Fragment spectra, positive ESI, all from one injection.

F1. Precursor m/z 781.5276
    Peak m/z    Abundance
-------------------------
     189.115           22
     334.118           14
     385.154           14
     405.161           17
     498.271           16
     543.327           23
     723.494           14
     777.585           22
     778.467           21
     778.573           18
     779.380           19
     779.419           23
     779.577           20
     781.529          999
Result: Ion formula probably C38H78NaO14+. This ion alone may not settle the call. tR 5.4 min.

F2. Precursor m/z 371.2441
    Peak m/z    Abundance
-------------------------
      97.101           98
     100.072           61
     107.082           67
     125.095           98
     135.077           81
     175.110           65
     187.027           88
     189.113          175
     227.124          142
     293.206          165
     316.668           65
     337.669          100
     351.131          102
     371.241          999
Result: Ion formula probably C20H35O6+. A better scan would help confirm this. tR 5.4 min.

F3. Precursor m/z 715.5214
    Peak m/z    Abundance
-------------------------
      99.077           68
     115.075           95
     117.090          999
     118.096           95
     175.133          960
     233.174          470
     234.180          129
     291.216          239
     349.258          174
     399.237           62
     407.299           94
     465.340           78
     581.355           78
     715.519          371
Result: [M+H]+ of C36H74O13, probably PPG (12), CC(O)COC(C)COC(C)COC(C)COC(C)COC(C)COC(C)COC(C)COC(C)COC(C)COC(C)COC(C)CO. Likely class: Organooxygen compounds. tR 5.4 min.
Peak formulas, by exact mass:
  m/z 715.519 precursor
  m/z 465.340 C24H49O8+
  m/z 407.299 C21H43O7+
  m/z 349.258 C18H37O6+
  m/z 291.216 C15H31O5+
  m/z 233.174 C12H25O4+
  m/z 175.133 C9H19O3+
  m/z 117.090 C6H13O2+
  m/z 115.075 C6H11O2+
Candidates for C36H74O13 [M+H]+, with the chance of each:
  PPG (12), CC(O)COC(C)COC(C)COC(C)COC(C)COC(C)COC(C)COC(C)COC(C)COC(C)COC(C)COC(C)CO, p=72%
  none of these, p=28%

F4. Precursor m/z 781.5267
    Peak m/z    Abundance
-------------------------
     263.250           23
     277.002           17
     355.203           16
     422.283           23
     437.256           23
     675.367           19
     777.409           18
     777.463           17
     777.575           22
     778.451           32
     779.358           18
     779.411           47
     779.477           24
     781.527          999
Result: Ion formula probably C38H78NaO14+. This ion alone may not settle the call. tR 5.4 min.

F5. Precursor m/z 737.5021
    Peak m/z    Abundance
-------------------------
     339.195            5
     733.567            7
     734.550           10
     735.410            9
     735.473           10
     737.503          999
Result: Ion formula probably C36H74NaO13+. This ion alone may not settle the call. tR 5.4 min.

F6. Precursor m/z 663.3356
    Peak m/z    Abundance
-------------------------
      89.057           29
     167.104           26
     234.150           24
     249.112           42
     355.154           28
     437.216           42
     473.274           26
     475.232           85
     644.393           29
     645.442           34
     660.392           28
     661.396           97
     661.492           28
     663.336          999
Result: Ion formula probably C33H52NaO12+. A better scan would help confirm this. tR 5.4 min.

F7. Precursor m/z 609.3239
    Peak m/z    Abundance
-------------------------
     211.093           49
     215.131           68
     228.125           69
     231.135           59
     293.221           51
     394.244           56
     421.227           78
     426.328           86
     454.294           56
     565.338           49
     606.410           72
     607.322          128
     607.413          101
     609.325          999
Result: Ion formula probably C30H50NaO11+. This ion alone may not settle the call. tR 5.4 min.

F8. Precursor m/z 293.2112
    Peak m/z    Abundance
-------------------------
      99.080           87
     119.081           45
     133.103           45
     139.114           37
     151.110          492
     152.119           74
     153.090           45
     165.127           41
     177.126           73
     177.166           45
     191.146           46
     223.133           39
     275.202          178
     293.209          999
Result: Ion formula probably C18H29O3+. tR 5.4 min.

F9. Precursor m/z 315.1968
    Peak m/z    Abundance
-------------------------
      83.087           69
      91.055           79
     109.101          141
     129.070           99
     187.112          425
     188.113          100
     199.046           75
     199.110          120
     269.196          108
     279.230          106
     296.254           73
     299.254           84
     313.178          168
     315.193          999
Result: Composition C20H27O3+; not identified further. A better scan would help confirm this. tR 5.4 min.

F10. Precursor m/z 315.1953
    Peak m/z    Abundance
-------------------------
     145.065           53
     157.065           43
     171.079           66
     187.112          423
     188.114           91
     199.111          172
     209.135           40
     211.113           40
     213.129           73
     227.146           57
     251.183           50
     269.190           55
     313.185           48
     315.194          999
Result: Tentatively CC(C)c1ccc2c(c1)C(=O)CC1C(C)(C(=O)O)CCCC21C or a related isomer (C20H26O3, [M+H]+). A better scan would help confirm this. tR 5.4 min.
Peak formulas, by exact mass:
  m/z 315.194 precursor
  m/z 269.190 C19H25O+
  m/z 199.111 C14H15O+
  m/z 187.112 C13H15O+
  m/z 171.079 C12H11O+
  m/z 157.065 C11H9O+
  m/z 145.065 C10H9O+
Candidates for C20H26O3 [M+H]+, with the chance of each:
  CC(C)c1ccc2c(c1)C(=O)CC1C(C)(C(=O)O)CCCC21C, p=39%
  none of these, p=61%

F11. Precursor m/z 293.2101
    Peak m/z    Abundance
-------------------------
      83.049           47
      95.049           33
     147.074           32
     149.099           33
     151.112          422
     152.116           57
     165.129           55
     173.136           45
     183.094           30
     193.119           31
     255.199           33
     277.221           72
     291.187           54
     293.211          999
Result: Composition C18H29O3+; not identified further. A better scan would help confirm this. tR 5.5 min.
Peak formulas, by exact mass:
  m/z 293.211 precursor
  m/z 151.112 C10H15O+
  m/z 95.049 C6H7O+
  m/z 83.049 C5H7O+

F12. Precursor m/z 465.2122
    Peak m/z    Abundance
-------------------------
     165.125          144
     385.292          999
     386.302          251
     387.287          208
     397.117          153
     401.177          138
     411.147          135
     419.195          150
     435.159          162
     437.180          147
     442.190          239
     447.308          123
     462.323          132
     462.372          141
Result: Neutral losses: C2H4 to 437.180. No formula scored well. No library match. tR 5.5 min.

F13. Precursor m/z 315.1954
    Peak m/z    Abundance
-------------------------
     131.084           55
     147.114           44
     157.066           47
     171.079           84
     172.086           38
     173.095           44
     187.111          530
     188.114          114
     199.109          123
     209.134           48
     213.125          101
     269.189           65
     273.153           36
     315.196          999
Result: Tentatively CC(C)c1ccc2c(c1)C(=O)CC1C(C)(C(=O)O)CCCC21C or a related isomer (C20H26O3, [M+H]+). A better scan would help confirm this. tR 5.5 min.
Peak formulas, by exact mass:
  m/z 315.196 precursor
  m/z 269.189 C19H25O+
  m/z 187.111 C13H15O+
Candidates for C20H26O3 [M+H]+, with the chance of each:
  CC(C)c1ccc2c(c1)C(=O)CC1C(C)(C(=O)O)CCCC21C, p=39%
  none of these, p=61%

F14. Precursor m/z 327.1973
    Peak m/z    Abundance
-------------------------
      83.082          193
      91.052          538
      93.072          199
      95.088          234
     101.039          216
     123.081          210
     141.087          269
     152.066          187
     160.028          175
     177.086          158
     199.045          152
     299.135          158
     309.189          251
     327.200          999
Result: Ion formula probably C18H31O3S+. A better scan would help confirm this. Much of the strong signal is not assigned to this ion. tR 5.5 min.

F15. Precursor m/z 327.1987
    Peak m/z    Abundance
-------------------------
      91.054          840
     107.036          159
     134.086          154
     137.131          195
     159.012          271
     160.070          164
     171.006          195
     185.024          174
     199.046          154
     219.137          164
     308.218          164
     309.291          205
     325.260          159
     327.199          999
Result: Ion formula probably C18H31O3S+. tR 5.5 min.

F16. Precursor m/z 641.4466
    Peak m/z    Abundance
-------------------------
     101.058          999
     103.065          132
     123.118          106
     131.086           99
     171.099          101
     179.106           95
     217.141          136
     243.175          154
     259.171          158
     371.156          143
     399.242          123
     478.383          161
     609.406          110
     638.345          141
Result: Ion formula probably C32H65O12+. A better scan would help confirm this. Much of the strong signal is not assigned to this ion. tR 5.5 min.

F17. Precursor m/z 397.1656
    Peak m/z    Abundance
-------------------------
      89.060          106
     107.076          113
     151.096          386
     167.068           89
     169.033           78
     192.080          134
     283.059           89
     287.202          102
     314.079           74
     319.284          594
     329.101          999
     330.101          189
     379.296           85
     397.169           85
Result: Fragments with one fitting formula: 89.060 C4H9O2+. No formula scored well. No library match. tR 5.5 min.

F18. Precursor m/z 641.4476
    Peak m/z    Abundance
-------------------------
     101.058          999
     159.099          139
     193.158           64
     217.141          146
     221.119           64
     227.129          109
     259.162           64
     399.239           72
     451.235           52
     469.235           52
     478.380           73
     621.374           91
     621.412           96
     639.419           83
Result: Ion formula probably C32H65O12+. tR 5.6 min.

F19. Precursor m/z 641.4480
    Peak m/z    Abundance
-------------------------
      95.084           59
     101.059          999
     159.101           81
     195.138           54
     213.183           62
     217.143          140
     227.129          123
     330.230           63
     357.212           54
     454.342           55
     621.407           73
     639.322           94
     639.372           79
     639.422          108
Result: Ion formula probably C32H65O12+. tR 5.6 min.
Peak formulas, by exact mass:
  m/z 357.212 C15H33O9+
  m/z 217.143 C11H21O4+
  m/z 195.138 C12H19O2+
  m/z 159.101 C8H15O3+
  m/z 101.059 C5H9O2+

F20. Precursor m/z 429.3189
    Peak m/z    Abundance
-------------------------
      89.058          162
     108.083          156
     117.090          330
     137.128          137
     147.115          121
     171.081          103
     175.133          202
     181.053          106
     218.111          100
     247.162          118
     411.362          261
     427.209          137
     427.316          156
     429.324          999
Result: No formula scored well. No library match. tR 5.6 min.

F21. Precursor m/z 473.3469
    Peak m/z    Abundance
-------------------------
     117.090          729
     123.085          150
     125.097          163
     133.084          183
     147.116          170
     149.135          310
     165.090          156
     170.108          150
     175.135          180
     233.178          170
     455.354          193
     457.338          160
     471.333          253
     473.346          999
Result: Fragments with one fitting formula: 147.116 C11H15+. No formula scored well. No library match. tR 5.6 min.

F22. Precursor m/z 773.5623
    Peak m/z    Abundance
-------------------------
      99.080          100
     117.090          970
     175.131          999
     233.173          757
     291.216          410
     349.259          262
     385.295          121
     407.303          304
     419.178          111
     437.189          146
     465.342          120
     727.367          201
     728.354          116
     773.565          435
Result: Composition C39H81O14+; not identified further. Likely class: Organooxygen compounds. tR 5.6 min.
Peak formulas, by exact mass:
  m/z 773.565 precursor
  m/z 465.342 C24H49O8+
  m/z 385.295 C22H41O5+
  m/z 349.259 C18H37O6+
  m/z 291.216 C15H31O5+
  m/z 233.173 C12H25O4+
  m/z 117.090 C6H13O2+
  m/z 99.080 C6H11O+

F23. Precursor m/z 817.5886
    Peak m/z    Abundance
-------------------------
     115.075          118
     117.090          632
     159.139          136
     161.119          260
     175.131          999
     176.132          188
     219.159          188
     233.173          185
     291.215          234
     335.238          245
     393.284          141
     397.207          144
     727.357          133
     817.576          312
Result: Ion formula probably C41H85O15+. tR 5.6 min.

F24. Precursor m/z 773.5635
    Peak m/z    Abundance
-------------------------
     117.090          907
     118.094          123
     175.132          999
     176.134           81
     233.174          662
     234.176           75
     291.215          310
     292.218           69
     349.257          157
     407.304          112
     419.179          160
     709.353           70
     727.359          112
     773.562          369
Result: [M+H]+ of C39H80O14; best candidate, uncertain: CC(O)COC(C)COC(C)COC(C)COC(C)COC(C)COC(C)COC(C)COC(C)COC(C)COC(C)COC(C)COC(C)CO. Likely class: Organooxygen compounds. tR 5.6 min.
Peak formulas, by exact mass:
  m/z 773.562 precursor
  m/z 349.257 C18H37O6+
  m/z 291.215 C15H31O5+
  m/z 233.174 C12H25O4+
  m/z 175.132 C9H19O3+
  m/z 117.090 C6H13O2+
Candidates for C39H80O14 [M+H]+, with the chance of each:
  CC(O)COC(C)COC(C)COC(C)COC(C)COC(C)COC(C)COC(C)COC(C)COC(C)COC(C)COC(C)COC(C)CO, p=68%
  none of these, p=32%

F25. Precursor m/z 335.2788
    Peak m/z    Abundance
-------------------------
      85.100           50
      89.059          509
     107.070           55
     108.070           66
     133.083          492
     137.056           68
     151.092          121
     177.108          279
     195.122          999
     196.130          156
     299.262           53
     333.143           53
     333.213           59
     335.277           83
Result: C18H39O5+; most likely C18H38O5 as [M+H]+. No structure assigned. A better scan would help confirm this. tR 5.7 min.
Peak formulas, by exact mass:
  m/z 335.277 precursor
  m/z 195.122 C8H19O5+
  m/z 107.070 C4H11O3+
Candidates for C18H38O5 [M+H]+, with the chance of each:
  2-[2-[2-(2-decoxyethoxy)ethoxy]ethoxy]ethanol, CCCCCCCCCCOCCOCCOCCOCCO, p=28%
  none of these, p=72%

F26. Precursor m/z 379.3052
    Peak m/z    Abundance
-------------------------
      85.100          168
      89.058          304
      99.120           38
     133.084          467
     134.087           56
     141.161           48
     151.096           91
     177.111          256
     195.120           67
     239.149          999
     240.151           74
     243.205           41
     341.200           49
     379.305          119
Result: C20H43O6+; most likely C20H42O6 as [M+H]+. No structure assigned. A better scan would help confirm this. tR 5.7 min.
Peak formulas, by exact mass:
  m/z 379.305 precursor
  m/z 239.149 C10H23O6+
  m/z 177.111 C8H17O4+
  m/z 151.096 C6H15O4+
  m/z 85.100 C6H13+
Candidates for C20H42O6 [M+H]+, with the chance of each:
  2-[2-[2-[2-(2-decoxyethoxy)ethoxy]ethoxy]ethoxy]ethanol, CCCCCCCCCCOCCOCCOCCOCCOCCO, p=27%
  CC(C)CCCCCCCOCCOCCOCCOCCOCCO, p=11%
  CCCCCCC(C)CCOCCOCCOCCOCCOCCO, p=3%
  none of these, p=59%

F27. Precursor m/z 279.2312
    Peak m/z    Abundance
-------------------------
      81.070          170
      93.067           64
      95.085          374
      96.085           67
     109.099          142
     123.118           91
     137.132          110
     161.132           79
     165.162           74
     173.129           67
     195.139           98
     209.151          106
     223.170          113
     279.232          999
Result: Composition C18H31O2+; not identified further. tR 5.7 min.

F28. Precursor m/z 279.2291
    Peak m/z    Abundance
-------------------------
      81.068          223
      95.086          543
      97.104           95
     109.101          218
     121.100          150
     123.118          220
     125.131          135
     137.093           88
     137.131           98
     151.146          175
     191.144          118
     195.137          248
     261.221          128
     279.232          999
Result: No formula scored well. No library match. tR 5.8 min.

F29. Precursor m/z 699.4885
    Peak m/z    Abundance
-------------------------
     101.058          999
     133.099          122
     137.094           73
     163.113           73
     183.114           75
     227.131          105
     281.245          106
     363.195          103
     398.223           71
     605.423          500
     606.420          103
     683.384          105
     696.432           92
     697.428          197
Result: Ion formula probably C35H71O13+. A better scan would help confirm this. Much of the strong signal is not assigned to this ion. tR 5.8 min.
